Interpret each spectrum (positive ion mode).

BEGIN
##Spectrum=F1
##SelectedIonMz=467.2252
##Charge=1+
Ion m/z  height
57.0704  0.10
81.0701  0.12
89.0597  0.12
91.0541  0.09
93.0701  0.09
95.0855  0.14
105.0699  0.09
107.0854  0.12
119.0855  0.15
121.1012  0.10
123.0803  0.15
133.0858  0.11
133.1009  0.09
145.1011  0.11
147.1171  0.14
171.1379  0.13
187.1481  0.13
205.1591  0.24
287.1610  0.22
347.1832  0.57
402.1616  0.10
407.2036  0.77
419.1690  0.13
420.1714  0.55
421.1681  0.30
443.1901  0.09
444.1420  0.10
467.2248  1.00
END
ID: Mass differences fit C2H4O2 to 407.2036, C6H12O6 to 287.1610. Likely formula C22H36O9 ([M+Na]+, ion C22H36NaO9+). (p = 0.85). Observed at 5.4 min.

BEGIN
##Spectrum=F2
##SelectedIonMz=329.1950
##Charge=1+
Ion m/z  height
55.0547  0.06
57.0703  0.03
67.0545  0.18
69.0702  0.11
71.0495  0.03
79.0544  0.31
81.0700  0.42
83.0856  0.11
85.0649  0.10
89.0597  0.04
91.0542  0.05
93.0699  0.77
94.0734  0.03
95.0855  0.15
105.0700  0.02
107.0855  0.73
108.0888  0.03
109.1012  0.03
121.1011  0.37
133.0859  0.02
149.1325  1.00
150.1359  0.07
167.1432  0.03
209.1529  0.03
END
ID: Mass differences fit C6H12O6 to 149.1325. Main product ions: 149.1325 C11H17+, 93.0699 C7H9+. Likely formula C17H28O6 ([M+H]+, ion C17H29O6+). Likely class: Carboxylic acids and derivatives. (p = 0.86). Observed at 5.4 min.

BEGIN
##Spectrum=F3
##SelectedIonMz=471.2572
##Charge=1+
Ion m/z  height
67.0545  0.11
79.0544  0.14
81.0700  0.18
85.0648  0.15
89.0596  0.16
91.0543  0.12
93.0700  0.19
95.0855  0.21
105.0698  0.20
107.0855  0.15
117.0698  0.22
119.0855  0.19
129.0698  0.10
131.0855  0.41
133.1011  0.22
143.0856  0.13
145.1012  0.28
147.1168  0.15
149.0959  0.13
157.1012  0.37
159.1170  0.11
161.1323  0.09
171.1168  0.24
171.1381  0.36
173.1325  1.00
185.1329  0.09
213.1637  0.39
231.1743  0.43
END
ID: Assigned ions: 231.1743 C16H23O+, 213.1637 C16H21+, 173.1325 C13H17+, 171.1381 C10H19O2+, 157.1012 C12H13+, 131.0855 C10H11+. Tentative composition C24H39O9+. (p = 0.62). Observed at 5.4 min.

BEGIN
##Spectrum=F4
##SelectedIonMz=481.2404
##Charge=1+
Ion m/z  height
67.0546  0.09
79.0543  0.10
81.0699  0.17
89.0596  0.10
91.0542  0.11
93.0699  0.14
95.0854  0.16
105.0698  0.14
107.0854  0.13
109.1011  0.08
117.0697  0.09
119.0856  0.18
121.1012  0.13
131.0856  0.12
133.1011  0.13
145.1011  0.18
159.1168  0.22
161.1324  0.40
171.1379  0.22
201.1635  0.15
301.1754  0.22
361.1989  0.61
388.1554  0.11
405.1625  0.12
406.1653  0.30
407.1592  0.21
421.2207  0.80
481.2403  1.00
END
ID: Mass differences fit C2H4O2 to 421.2207. Main product ions: 361.1989 C19H30NaO5+, 161.1324 C12H17+. Tentative composition C23H38NaO9+. (p = 0.59). Observed at 5.4 min.

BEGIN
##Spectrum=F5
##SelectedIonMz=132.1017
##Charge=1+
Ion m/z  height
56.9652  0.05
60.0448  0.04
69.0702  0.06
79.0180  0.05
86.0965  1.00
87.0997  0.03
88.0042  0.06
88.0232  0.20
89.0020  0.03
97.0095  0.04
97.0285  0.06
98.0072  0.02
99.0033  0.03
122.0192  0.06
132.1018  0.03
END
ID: Mass differences fit CH2O2 to 86.0965. Fragment formulas: 86.0965 C5H12N+, 69.0702 C5H9+, 60.0448 C2H6NO+. Tentatively Leucine, CC(C)CC(N)C(=O)O or a related isomer (C6H13NO2, [M+H]+). Likely class: Carboxylic acids and derivatives. (p = 0.50). Observed at 5.4 min.
Ranked candidates for C6H13NO2 [M+H]+: 0.50 Leucine, CC(C)CC(N)C(=O)O | 0.08 Isoleucine, CCC(C)C(N)C(=O)O | 0.03 Norleucine, CCCCC(N)C(=O)O | 0.39 none of these

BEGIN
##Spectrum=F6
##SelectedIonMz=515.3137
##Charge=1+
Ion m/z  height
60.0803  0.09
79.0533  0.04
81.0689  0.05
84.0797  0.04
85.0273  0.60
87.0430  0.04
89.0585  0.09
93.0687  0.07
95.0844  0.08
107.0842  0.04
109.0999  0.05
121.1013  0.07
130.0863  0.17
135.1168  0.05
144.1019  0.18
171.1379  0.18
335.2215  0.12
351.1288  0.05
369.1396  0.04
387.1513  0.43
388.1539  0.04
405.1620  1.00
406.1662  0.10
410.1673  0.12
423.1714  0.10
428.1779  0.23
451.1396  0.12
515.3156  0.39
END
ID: Fragments with one fitting formula: 171.1379 C10H19O2+, 144.1019 C7H14NO2+, 130.0863 C6H12NO2+, 60.0803 C3H10N+. Formula: undetermined. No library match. Observed at 5.4 min.

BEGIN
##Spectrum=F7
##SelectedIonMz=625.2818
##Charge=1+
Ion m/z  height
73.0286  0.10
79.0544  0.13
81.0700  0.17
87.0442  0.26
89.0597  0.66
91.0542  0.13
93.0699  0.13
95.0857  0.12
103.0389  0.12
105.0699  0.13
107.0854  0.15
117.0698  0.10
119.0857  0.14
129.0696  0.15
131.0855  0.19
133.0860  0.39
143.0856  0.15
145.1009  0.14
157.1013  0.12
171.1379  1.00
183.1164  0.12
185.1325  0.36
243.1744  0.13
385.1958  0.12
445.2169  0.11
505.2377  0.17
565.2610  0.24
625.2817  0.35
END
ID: Mass differences fit C2H4O2 to 565.2610. Tentative composition C29H46NaO13+. This ion alone may not settle the call. (p = 0.63). Observed at 5.4 min.

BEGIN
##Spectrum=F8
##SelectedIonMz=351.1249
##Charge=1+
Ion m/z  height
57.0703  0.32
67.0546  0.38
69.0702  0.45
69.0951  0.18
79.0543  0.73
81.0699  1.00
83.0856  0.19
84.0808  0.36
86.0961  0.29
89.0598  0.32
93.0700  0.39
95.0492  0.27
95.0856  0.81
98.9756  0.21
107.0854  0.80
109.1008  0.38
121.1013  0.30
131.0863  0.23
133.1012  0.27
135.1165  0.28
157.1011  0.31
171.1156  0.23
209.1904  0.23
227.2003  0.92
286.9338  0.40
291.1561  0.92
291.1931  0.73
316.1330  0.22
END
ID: Fragments with one fitting formula: 107.0854 C8H11+, 95.0856 C7H11+, 81.0699 C6H9+, 79.0543 C6H7+, 69.0702 C5H9+. Formula: undetermined. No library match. Observed at 5.4 min.

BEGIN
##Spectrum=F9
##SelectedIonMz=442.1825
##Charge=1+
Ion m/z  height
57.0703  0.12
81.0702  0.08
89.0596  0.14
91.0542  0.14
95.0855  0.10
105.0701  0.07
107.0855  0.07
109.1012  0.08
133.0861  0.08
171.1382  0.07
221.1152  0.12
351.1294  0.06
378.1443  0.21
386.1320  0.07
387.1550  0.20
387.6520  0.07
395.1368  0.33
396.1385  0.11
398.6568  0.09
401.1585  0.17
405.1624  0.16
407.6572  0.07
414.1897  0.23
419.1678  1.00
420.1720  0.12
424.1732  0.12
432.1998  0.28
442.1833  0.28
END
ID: Mass differences fit H2O to 424.1732. Fragments with one fitting formula: 95.0855 C7H11+, 91.0542 C7H7+, 89.0596 C4H9O2+, 81.0702 C6H9+, 57.0703 C4H9+. Formula: undetermined. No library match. Observed at 5.4 min.

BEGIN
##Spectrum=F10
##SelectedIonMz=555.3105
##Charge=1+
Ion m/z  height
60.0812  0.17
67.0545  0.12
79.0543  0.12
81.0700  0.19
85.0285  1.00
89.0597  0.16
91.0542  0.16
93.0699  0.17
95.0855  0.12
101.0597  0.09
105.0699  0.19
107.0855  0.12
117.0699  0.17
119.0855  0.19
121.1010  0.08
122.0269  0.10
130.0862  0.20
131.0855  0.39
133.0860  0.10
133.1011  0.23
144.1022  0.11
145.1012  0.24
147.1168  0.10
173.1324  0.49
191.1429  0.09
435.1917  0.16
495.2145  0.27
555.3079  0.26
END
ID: Fragments with one fitting formula: 173.1324 C13H17+, 145.1012 C11H13+, 131.0855 C10H11+, 130.0862 C6H12NO2+, 85.0285 C4H5O2+. Formula: undetermined. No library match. Observed at 5.4 min.

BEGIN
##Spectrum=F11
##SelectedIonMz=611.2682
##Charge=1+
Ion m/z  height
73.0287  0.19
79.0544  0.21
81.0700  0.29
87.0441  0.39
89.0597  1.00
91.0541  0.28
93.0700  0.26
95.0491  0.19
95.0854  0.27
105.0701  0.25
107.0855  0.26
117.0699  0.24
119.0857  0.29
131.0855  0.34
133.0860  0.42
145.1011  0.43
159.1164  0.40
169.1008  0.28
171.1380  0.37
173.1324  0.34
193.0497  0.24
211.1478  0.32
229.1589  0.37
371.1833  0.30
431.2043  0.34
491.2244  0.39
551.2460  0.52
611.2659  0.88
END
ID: Mass differences fit C2H4O2 to 551.2460, C6H12O6 to 431.2043. Fragment formulas: 551.2460 C26H40NaO11+, 491.2244 C24H36NaO9+, 159.1164 C12H15+, 145.1011 C11H13+, 89.0597 C4H9O2+, 87.0441 C4H7O2+. Tentative composition C28H44NaO13+. (p = 0.59). Observed at 5.4 min.

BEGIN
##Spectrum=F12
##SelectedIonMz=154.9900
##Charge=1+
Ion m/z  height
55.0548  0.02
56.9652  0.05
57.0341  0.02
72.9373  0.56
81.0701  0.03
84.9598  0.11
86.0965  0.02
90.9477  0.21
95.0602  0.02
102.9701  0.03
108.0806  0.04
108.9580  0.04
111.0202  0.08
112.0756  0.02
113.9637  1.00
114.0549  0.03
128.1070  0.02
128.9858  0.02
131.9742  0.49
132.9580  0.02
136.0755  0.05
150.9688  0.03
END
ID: Reads as inorganic or metal-containing ion. (p = 0.80). Observed at 5.4 min.

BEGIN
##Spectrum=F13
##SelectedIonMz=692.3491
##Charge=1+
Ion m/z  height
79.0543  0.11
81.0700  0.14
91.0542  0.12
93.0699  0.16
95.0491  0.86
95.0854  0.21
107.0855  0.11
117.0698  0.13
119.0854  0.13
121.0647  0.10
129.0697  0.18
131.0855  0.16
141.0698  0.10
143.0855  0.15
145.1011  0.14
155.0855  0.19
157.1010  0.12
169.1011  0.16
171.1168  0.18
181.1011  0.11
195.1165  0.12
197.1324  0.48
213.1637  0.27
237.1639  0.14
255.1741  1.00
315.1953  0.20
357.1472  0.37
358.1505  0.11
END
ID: Tentative formulas, best first: C32H54NO15+ (100% of fragment height). Top candidate: [M+NH4]+ of C32H50O15. Under C32H54NO15+: fragments: 357.1472 C24H21O3+, 255.1741 C18H23O+, 213.1637 C16H21+, 197.1324 C15H17+, 95.0854 C7H11+, 95.0491 C6H7O+. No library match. Observed at 5.4 min.

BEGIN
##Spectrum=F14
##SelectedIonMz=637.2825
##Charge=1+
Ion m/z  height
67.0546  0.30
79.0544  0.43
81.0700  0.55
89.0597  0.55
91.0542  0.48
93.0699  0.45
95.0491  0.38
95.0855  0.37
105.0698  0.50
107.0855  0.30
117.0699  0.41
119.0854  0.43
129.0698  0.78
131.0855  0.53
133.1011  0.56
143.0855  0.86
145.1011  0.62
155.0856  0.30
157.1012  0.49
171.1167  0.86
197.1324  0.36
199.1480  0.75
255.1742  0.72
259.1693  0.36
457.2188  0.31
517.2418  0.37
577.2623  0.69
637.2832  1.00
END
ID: Mass differences fit C2H4O2 to 577.2623, C6H12O6 to 457.2188. Assigned ions: 171.1167 C13H15+, 143.0855 C11H11+. Tentative composition C30H46NaO13+. (p = 0.56). Observed at 5.5 min.

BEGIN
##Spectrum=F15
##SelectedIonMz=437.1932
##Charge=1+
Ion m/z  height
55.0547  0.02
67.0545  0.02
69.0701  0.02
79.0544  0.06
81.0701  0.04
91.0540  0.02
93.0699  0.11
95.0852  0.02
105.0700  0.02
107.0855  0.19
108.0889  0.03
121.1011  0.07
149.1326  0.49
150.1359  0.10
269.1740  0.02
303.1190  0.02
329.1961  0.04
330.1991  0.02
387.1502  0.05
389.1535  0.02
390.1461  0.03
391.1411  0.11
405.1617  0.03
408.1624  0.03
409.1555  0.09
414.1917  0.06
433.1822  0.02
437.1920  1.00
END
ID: Tentative composition C24H30NaO6+. The call may need more than this one scan. (p = 0.53). Observed at 5.5 min.
Ranked candidates for C24H30O6 [M+Na]+: 0.11 Dimethyldibenzylidene sorbitol, Cc1ccc(C2OC3COC(c4ccc(C)c(C)c4)OC3C(C(O)CO)O2)cc1C | 0.89 none of these

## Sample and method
Sample origin: Homo sapiens
Instrument: Q Exactive
Study design: Untargeted metabolomics of stool from healthy participants, part of a study of eating behavior development.
Material: stool
Method: C18 RP-UHPLC, Q Exactive, positive mode
Extract: ethanol-water (9:1)
Clinical group: healthy
Dataset: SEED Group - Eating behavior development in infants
